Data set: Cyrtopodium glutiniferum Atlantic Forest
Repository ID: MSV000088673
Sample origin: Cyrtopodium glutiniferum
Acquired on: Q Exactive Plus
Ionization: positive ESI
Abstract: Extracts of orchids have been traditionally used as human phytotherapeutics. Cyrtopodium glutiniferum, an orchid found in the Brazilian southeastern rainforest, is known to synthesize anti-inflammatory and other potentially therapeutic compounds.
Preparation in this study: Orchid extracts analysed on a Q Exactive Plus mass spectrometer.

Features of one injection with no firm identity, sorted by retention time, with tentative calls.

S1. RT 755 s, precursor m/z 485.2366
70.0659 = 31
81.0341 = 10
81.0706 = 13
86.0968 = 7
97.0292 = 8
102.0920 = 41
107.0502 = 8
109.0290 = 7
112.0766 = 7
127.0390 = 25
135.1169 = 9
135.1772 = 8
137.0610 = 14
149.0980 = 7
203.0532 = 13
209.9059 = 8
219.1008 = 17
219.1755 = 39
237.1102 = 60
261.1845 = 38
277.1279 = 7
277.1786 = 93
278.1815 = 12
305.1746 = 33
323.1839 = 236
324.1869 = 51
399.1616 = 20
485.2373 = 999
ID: Mass differences fit C6H10O5 to 323.1839, C6H12O6 to 305.1746. By mass alone: 102.0920 C5H12NO+, 81.0706 C6H9+, 70.0659 C4H8N+.

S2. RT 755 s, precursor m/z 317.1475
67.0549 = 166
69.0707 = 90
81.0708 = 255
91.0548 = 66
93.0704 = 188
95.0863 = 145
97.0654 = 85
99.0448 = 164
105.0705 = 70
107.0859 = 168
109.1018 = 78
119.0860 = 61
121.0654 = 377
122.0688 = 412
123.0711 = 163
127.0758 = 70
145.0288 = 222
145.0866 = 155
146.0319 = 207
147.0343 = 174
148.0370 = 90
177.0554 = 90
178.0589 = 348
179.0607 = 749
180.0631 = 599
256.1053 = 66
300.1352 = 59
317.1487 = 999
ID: By mass alone: 145.0866 C7H13O3+, 127.0758 C7H11O2+, 121.0654 C8H9O+, 119.0860 C9H11+, 109.1018 C8H13+, 107.0859 C8H11+, 105.0705 C8H9+, 99.0448 C5H7O2+, 97.0654 C6H9O+, 95.0863 C7H11+, 93.0704 C7H9+, 91.0548 C7H7+, 69.0707 C5H9+, 67.0549 C5H7+.

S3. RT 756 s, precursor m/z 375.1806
60.0452 = 29
74.0608 = 32
79.0551 = 38
81.0705 = 69 (C6H9+)
91.0549 = 34
93.0705 = 40 (C7H9+)
102.0555 = 70
103.0546 = 41 (C8H7+)
105.0703 = 74 (C8H9+)
107.0499 = 256 (C7H7O+)
109.0653 = 30
117.0705 = 26
120.0663 = 125
131.0492 = 134 (C9H7O+)
133.0656 = 35
135.0806 = 41 (C9H11O+)
137.0602 = 999 (C8H9O2+)
138.0634 = 109
151.0758 = 92 (C9H11O2+)
163.0758 = 302 (C10H11O2+)
164.0793 = 44
167.0709 = 544 (C9H11O3+)
175.0768 = 41 (C11H11O2+)
193.0866 = 36
325.1448 = 42 (C20H21O4+)
340.2473 = 79
357.1729 = 120
375.1792 = 31 (C21H27O6+ precursor)
ID: Ion C21H27O6+, likely [M+H]+ of C21H26O6; structure open. (p = 0.82)

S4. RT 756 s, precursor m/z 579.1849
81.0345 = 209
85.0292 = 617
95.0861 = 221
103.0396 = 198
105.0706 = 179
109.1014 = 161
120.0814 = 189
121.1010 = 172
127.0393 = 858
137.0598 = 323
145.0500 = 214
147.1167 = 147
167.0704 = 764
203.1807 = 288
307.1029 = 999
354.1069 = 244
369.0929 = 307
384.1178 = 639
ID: By mass alone: 145.0500 C6H9O4+, 127.0393 C6H7O3+, 120.0814 C8H10N+, 109.1014 C8H13+, 105.0706 C8H9+, 103.0396 C4H7O3+, 95.0861 C7H11+, 85.0292 C4H5O2+.

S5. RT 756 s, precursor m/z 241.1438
55.0550 = 191 (C4H7+)
67.0550 = 217 (C5H7+)
69.0707 = 206 (C5H9+)
71.0501 = 102 (C4H7O+)
79.0549 = 221 (C6H7+)
81.0343 = 999 (C5H5O+)
81.0708 = 380 (C6H9+)
93.0375 = 452
93.0706 = 360 (C7H9+)
95.0499 = 188 (C6H7O+)
95.0864 = 426 (C7H11+)
96.0814 = 107
107.0860 = 248 (C8H11+)
109.1017 = 265 (C8H13+)
110.0606 = 258
111.0446 = 98 (C6H7O2+)
121.1018 = 449 (C9H13+)
125.0961 = 100 (C8H13O+)
135.1174 = 197 (C10H15+)
163.0877 = 212
177.1037 = 110
196.0988 = 126
196.1335 = 377
200.1437 = 106
206.0818 = 179
223.1084 = 222
223.1699 = 166
224.0921 = 320
ID: Ion C13H21O4+, likely [M+H]+ of C13H20O4; structure open. (p = 0.83)

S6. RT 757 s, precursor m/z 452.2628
71.0499 = 36 (C4H7O+)
71.0863 = 50 (C5H11+)
85.0291 = 32 (C4H5O2+)
93.0704 = 15 (C7H9+)
95.0860 = 39 (C7H11+)
99.0447 = 51 (C5H7O2+)
99.0812 = 64 (C6H11O+)
105.0338 = 20 (C7H5O+)
107.0494 = 17 (C7H7O+)
111.0811 = 13 (C7H11O+)
127.0394 = 21 (C6H7O3+)
137.0604 = 15 (C8H9O2+)
139.0760 = 44 (C8H11O2+)
139.1118 = 14 (C9H15O+)
142.0475 = 13 (C4H9NNaO3+)
167.0708 = 14 (C9H11O3+)
219.1393 = 19 (C14H19O2+)
237.1491 = 59 (C14H21O3+)
237.1852 = 15 (C15H25O2+)
255.1597 = 246 (C14H23O4+)
256.1640 = 59
333.2048 = 13 (C18H30NaO4+)
351.2147 = 96
352.2206 = 14
369.2249 = 85
390.2643 = 55 (C21H37NNaO4+)
434.2534 = 49 (C22H37NNaO6+)
452.2631 = 999 (C22H39NNaO7+ precursor)
ID: Ion formula probably C22H39NNaO7+. This ion alone may not settle the call. (p = 0.89)

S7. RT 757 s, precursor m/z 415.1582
67.0547 = 48 (C5H7+)
79.0550 = 155 (C6H7+)
81.0702 = 61 (C6H9+)
84.0810 = 54
93.0700 = 61 (C7H9+)
95.0493 = 59 (C6H7O+)
106.0504 = 92
107.0498 = 308 (C7H7O+)
107.0864 = 71 (C8H11+)
111.0801 = 51 (C7H11O+)
119.0864 = 82 (C9H11+)
123.0434 = 51
124.0514 = 46
147.0811 = 79 (C10H11O+)
152.0459 = 45
167.0706 = 243 (C9H11O3+)
175.0762 = 114 (C11H11O2+)
181.0500 = 709 (C9H9O4+)
182.0536 = 76
195.0658 = 999 (C10H11O4+)
196.0693 = 111
203.0692 = 44 (C10H12NaO3+)
233.0822 = 70
235.0973 = 410
236.1016 = 74
380.2402 = 54
383.1150 = 70
387.1454 = 104
ID: Ion C17H28NaO10+, likely [M+Na]+ of C17H28O10; structure open. This ion alone may not settle the call. (p = 0.78)

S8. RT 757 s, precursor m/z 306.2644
57.0709 = 25 (C4H9+)
58.0659 = 10
70.0660 = 118 (C4H8N+)
71.0864 = 23 (C5H11+)
72.0817 = 14
84.0815 = 22 (C5H10N+)
86.0970 = 23 (C5H12N+)
88.0764 = 68 (C4H10NO+)
102.0920 = 24 (C5H12NO+)
114.0920 = 6
132.1025 = 91 (C6H14NO2+)
146.1181 = 78 (C7H16NO2+)
147.1207 = 7
156.1753 = 24 (C10H22N+)
182.1904 = 15
200.2016 = 122 (C12H26NO+)
201.2050 = 21
219.1752 = 9
244.2278 = 447 (C14H30NO2+)
245.2311 = 105
289.1811 = 10
306.2648 = 999 (C16H36NO4+ precursor)
ID: Tentatively 2-[2-[2-(2-hydroxyethoxy)ethyl-octylamino]ethoxy]ethanol, CCCCCCCCN(CCOCCO)CCOCCO (C16H35NO4, [M+H]+). (p = 0.59).
Candidates for C16H35NO4 [M+H]+, with the chance of each: 2-[2-[2-(2-hydroxyethoxy)ethyl-octylamino]ethoxy]ethanol, CCCCCCCCN(CCOCCO)CCOCCO, p=59%; none of these, p=41%

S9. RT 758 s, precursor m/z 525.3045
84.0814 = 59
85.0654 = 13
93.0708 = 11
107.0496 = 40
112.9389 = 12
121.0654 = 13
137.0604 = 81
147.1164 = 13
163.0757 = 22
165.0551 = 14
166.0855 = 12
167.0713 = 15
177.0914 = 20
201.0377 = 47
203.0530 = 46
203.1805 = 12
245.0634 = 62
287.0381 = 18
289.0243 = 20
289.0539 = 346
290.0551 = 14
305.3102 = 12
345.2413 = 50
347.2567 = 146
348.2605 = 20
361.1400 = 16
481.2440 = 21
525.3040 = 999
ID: Mass differences fit C6H12O6 to 345.2413. By mass alone: 137.0604 C8H9O2+, 107.0496 C7H7O+, 84.0814 C5H10N+.

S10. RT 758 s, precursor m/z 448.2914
74.0609 = 315 (C3H8NO+)
91.0549 = 156 (C7H7+)
102.0556 = 198 (C4H8NO2+)
107.0500 = 371 (C7H7O+)
108.0532 = 65
120.0664 = 552 (C4H10NO3+)
120.0815 = 715 (C8H10N+)
135.0442 = 83 (C8H7O2+)
137.0603 = 432 (C8H9O2+)
138.0637 = 90
163.0398 = 180 (C9H7O3+)
167.0713 = 70 (C9H11O3+)
177.0550 = 207 (C10H9O3+)
181.0502 = 396 (C9H9O4+)
188.0708 = 151 (C11H10NO2+)
189.0750 = 148
208.0735 = 169 (C11H12O4+•)
209.0812 = 156 (C11H13O4+)
223.0609 = 999 (C11H11O5+)
225.0762 = 266 (C11H13O5+)
226.0833 = 141
287.0905 = 83
342.1516 = 85
394.2583 = 209
412.2671 = 91
430.2806 = 206
431.1329 = 88
448.2889 = 92 (C22H42NO8+ precursor)
ID: Ion formula probably C22H42NO8+. (p = 0.59)

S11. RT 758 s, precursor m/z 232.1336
81.0344 = 42 (C5H5O+)
81.0707 = 47 (C6H9+)
91.0549 = 35
93.0706 = 40
95.0862 = 30
105.0706 = 60 (C8H9+)
106.0869 = 48 (C4H12NO2+)
107.0499 = 999 (C7H7O+)
107.0863 = 28
108.0531 = 86
109.1018 = 29
119.0862 = 47 (C9H11+)
126.0554 = 29
126.0920 = 376 (C7H12NO+)
127.0960 = 40
131.0860 = 33
133.1016 = 47 (C10H13+)
145.1017 = 68 (C11H13+)
147.1173 = 39
173.0727 = 37
173.0965 = 31
174.1278 = 38
185.0715 = 36
187.0882 = 75
187.1494 = 49
215.0826 = 159
215.1429 = 37
232.1344 = 242 (C14H18NO2+ precursor)
ID: Ion C14H18NO2+, likely [M+H]+ of C14H17NO2; structure open. (p = 0.82)

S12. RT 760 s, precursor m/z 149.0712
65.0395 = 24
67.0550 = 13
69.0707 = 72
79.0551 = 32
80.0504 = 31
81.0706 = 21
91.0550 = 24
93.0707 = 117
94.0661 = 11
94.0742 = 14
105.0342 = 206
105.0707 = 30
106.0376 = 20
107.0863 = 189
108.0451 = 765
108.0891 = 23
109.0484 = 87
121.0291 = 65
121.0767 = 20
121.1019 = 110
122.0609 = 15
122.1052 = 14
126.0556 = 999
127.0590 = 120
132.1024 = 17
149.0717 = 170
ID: Ion formula probably C8H9N2O+.

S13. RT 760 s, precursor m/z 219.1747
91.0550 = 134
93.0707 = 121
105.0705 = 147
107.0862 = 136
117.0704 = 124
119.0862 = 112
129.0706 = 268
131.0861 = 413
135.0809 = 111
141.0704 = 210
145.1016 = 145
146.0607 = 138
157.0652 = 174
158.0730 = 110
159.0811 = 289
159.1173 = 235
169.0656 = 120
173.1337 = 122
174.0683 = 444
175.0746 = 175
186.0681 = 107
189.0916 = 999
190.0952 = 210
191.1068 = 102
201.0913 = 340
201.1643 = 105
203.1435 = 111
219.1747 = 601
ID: Composition C15H23O+; not identified further. Possibly formed in the source.

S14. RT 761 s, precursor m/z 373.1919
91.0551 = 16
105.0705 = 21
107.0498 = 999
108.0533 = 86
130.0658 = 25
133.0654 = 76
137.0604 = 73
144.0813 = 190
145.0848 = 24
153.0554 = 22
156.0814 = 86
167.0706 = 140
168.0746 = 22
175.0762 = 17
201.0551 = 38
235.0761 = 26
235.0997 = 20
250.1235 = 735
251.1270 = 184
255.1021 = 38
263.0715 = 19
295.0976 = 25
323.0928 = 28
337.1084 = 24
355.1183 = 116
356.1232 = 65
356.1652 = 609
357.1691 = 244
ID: By mass alone: 156.0814 C11H10N+, 144.0813 C10H10N+, 137.0604 C8H9O2+, 107.0498 C7H7O+. Ranked ion formulas (unconfirmed): C16H29N4O4S+, score 0.15.

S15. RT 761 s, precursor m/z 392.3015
67.0550 = 135 (C5H7+)
69.0707 = 127 (C5H9+)
79.0549 = 126 (C6H7+)
81.0707 = 255 (C6H9+)
93.0705 = 225 (C7H9+)
95.0863 = 176 (C7H11+)
107.0863 = 184 (C8H11+)
109.1019 = 180 (C8H13+)
111.0811 = 143 (C7H11O+)
121.1015 = 142 (C9H13+)
125.0965 = 151 (C8H13O+)
137.0601 = 359 (C8H9O2+)
139.1121 = 140 (C9H15O+)
149.0240 = 538
150.0276 = 262
167.0711 = 231 (C9H11O3+)
203.0534 = 155
203.1275 = 204
275.2015 = 494 (C18H27O2+)
276.2042 = 158
293.2119 = 881 (C18H29O3+)
294.2165 = 206
311.2225 = 693 (C18H31O4+)
312.2255 = 144
329.2336 = 172 (C18H33O5+)
347.2436 = 999
348.2470 = 264
392.2991 = 149 (C20H42NO6+ precursor)
ID: Ion formula probably C20H42NO6+. (p = 0.59)

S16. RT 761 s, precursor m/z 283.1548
67.0551 = 171 (C5H7+)
79.0551 = 223 (C6H7+)
81.0707 = 245 (C6H9+)
83.0864 = 106 (C6H11+)
89.0605 = 211 (C4H9O2+)
91.0550 = 134 (C7H7+)
93.0706 = 363 (C7H9+)
95.0863 = 468 (C7H11+)
106.0506 = 129
107.0497 = 120 (C7H7O+)
107.0862 = 269 (C8H11+)
114.9619 = 287
119.0861 = 155 (C9H11+)
121.0654 = 250 (C8H9O+)
121.1017 = 146 (C9H13+)
131.0497 = 397 (C9H7O+)
133.0865 = 130 (C6H13O3+)
135.1174 = 508 (C10H15+)
145.1017 = 227 (C11H13+)
147.0446 = 400 (C9H7O2+)
151.0756 = 114 (C9H11O2+)
163.1123 = 593 (C11H15O+)
169.0866 = 168 (C9H13O3+)
181.1227 = 152 (C11H17O2+)
227.1285 = 999 (C12H19O4+)
228.1320 = 144
265.1804 = 110
283.1547 = 578 (C15H23O5+ precursor)
ID: Ion C15H23O5+, likely [M+H]+ of C15H22O5; structure open. (p = 0.78)

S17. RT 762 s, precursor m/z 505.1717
69.0344 = 61 (C4H5O+)
124.0527 = 62
127.0396 = 82 (C6H7O3+)
133.0291 = 72 (C8H5O2+)
133.0653 = 76 (C9H9O+)
137.0602 = 166 (C8H9O2+)
151.0756 = 63 (C9H11O2+)
153.0552 = 142 (C8H9O3+)
155.0708 = 71 (C8H11O3+)
165.0553 = 218 (C9H9O3+)
177.0555 = 69 (C10H9O3+)
180.0788 = 170 (C10H12O3+•)
181.0502 = 822 (C9H9O4+)
182.0539 = 85
193.0501 = 91 (C10H9O4+)
193.0866 = 92 (C11H13O3+)
207.0660 = 114 (C11H11O4+)
208.0736 = 431 (C11H12O4+•)
209.0780 = 62
225.0765 = 695 (C11H13O5+)
226.0836 = 305
236.0688 = 126 (C12H12O5+•)
247.0612 = 93 (C13H11O5+)
251.0923 = 628 (C13H15O5+)
252.0958 = 81
279.0873 = 999 (C14H15O6+)
280.0907 = 161
505.1693 = 120 (C25H29O11+ precursor)
ID: Ion formula probably C25H29O11+. (p = 0.82)

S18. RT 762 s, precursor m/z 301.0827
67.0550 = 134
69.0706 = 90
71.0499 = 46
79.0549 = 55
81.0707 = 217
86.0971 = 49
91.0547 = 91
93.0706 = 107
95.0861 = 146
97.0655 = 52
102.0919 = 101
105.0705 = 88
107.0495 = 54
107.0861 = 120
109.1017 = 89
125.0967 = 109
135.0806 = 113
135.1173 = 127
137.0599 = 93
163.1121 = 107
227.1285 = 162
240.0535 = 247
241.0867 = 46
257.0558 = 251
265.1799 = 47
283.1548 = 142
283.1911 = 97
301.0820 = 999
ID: Ion C15H13N2O5+, likely [M+H]+ of C15H12N2O5; structure open.

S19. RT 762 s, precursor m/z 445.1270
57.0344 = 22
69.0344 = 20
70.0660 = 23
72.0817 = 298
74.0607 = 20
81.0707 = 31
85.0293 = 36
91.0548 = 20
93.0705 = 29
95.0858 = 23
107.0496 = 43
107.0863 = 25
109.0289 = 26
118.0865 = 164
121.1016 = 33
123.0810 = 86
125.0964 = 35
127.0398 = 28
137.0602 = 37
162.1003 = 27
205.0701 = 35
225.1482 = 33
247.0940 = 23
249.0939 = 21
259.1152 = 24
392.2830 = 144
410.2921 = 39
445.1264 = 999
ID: Composition C21H26KO8+; not identified further. This ion alone may not settle the call.
